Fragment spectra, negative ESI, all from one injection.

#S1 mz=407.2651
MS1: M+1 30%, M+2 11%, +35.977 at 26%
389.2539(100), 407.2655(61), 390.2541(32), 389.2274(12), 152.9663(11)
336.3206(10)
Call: Best ion formula, uncertain: C20H39O8-. A better scan would help confirm this. Observed at 8.7 min.
Annotated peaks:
  407.2655 precursor
  389.2539 C20H37O7-

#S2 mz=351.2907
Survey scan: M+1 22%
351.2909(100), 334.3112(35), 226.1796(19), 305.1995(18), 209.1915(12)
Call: Best ion formula, uncertain: C22H39O3-. A better scan would help confirm this. Observed at 8.7 min.

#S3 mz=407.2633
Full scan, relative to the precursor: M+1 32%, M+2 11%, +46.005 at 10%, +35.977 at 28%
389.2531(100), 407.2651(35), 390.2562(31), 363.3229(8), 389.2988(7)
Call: Best ion formula, uncertain: C20H39O8-. A better scan would help confirm this. Observed at 8.8 min.
Annotated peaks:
  407.2651 precursor
  389.2531 C20H37O7-

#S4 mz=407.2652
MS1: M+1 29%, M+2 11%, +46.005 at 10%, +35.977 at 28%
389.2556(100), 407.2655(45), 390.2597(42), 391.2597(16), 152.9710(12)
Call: Best ion formula, uncertain: C20H39O8-. A better scan would help confirm this. Observed at 8.8 min.
Annotated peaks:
  407.2655 precursor
  389.2556 C20H37O7-

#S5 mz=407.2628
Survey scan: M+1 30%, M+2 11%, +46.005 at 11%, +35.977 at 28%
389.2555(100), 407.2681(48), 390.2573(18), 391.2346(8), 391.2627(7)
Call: Best ion formula, uncertain: C24H39O3S-. A better scan would help confirm this. Observed at 8.8 min.

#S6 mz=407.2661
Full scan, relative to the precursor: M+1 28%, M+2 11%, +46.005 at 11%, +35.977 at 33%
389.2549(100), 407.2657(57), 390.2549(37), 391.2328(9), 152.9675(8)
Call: Best ion formula, uncertain: C20H39O8-. A better scan would help confirm this. Observed at 8.8 min.
Annotated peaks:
  407.2657 precursor
  391.2328 C19H35O8-
  389.2549 C20H37O7-
  152.9675 C2HO8-

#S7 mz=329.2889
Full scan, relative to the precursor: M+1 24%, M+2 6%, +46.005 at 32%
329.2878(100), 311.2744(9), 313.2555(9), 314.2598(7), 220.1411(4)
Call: Best ion formula, uncertain: C20H41OS-. A better scan would help confirm this. Observed at 8.9 min.

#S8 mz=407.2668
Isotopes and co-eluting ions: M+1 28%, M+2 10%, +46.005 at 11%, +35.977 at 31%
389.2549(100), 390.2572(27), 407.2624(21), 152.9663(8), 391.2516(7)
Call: Best ion formula, uncertain: C20H39O8-. A better scan would help confirm this. Observed at 8.9 min.
Annotated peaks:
  407.2624 precursor
  389.2549 C20H37O7-

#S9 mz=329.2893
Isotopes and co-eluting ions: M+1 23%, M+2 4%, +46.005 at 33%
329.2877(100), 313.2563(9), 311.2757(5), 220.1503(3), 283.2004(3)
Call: Best ion formula, uncertain: C20H41OS-. A better scan would help confirm this. Observed at 8.9 min.

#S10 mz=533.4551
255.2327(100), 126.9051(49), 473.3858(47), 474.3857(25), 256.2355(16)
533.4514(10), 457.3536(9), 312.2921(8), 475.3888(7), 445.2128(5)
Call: Ion formula C32H62NaO4-; adduct and structure open. This ion alone may not settle the call. Much of the strong signal is not assigned to this ion. The spectrum may be mixed. Observed at 9.0 min.

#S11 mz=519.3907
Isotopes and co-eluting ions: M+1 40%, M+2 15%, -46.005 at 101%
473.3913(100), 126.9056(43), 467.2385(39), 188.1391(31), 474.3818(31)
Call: Best ion formula, uncertain: C28H55O8-. A better scan would help confirm this. Much of the strong signal is not assigned to this ion. Observed at 9.0 min.

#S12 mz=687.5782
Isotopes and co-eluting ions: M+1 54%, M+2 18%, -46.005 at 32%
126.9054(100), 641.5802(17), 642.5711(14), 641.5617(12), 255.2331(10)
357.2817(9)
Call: Best ion formula, uncertain: C40H79O8-. A better scan would help confirm this. Much of the strong signal is not assigned to this ion. Observed at 9.0 min.

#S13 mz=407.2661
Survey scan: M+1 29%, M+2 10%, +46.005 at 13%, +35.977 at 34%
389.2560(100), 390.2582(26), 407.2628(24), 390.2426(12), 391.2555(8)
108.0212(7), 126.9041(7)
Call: Best ion formula, uncertain: C20H39O8-. A better scan would help confirm this. Observed at 9.0 min.
Annotated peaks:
  407.2628 precursor
  389.2560 C20H37O7-

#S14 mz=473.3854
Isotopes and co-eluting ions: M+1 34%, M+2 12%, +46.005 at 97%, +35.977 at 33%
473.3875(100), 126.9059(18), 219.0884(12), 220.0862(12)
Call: Best ion formula, uncertain: C27H53O6-. This ion alone may not settle the call. Observed at 9.0 min.

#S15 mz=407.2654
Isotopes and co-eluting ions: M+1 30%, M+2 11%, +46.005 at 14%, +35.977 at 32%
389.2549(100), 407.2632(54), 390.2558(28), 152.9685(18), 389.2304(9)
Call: Ion formula C20H39O8-; adduct and structure open. A better scan would help confirm this. Observed at 9.1 min.
Annotated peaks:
  407.2632 precursor
  389.2549 C20H37O7-
  152.9685 C2HO8-

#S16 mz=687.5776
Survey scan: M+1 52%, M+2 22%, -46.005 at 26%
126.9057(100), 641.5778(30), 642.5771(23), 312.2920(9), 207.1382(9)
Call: Best ion formula, uncertain: C40H79O8-. A better scan would help confirm this. Much of the strong signal is not assigned to this ion. Observed at 9.1 min.

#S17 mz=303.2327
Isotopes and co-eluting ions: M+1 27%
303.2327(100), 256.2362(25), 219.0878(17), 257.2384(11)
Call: Best ion formula, uncertain: C20H31O2-. A better scan would help confirm this. Observed at 9.1 min.

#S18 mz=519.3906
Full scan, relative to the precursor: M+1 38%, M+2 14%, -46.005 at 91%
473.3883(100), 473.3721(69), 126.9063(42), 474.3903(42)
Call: Ion formula C28H55O8-; adduct and structure open. A better scan would help confirm this. Observed at 9.1 min.

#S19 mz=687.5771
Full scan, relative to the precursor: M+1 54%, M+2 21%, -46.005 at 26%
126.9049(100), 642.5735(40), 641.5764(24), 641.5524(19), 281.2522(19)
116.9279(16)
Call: Best ion formula, uncertain: C40H79O8-. A better scan would help confirm this. Much of the strong signal is not assigned to this ion. Observed at 9.1 min.

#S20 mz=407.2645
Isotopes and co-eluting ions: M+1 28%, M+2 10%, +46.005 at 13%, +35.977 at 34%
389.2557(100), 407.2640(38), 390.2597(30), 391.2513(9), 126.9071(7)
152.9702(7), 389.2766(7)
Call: Ion formula C20H39O8-; adduct and structure open. A better scan would help confirm this. Observed at 9.1 min.
Annotated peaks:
  407.2640 precursor
  389.2557 C20H37O7-

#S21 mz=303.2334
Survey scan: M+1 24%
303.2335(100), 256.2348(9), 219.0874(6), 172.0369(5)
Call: Best ion formula, uncertain: C20H31O2-. Observed at 9.1 min.

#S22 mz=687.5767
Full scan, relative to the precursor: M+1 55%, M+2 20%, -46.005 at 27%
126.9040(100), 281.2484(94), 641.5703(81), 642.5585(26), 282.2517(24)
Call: Best ion formula, uncertain: C40H79O8-. A better scan would help confirm this. Observed at 9.1 min.
Annotated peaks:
  641.5703 C39H77O6-
  281.2484 C18H33O2-

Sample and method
Organism: Asparagopsis taxiformis
Instrument: Bruker timsTOF
Time: Summer
Sampling year: 2022
Material: gametophyte thalli
Sample metadata: chromatography: Reversed phase; Phenomenex Kinetex C18 (50 x 2.1mm,1.7um); sample source: sample; site: Shikmona
Dataset: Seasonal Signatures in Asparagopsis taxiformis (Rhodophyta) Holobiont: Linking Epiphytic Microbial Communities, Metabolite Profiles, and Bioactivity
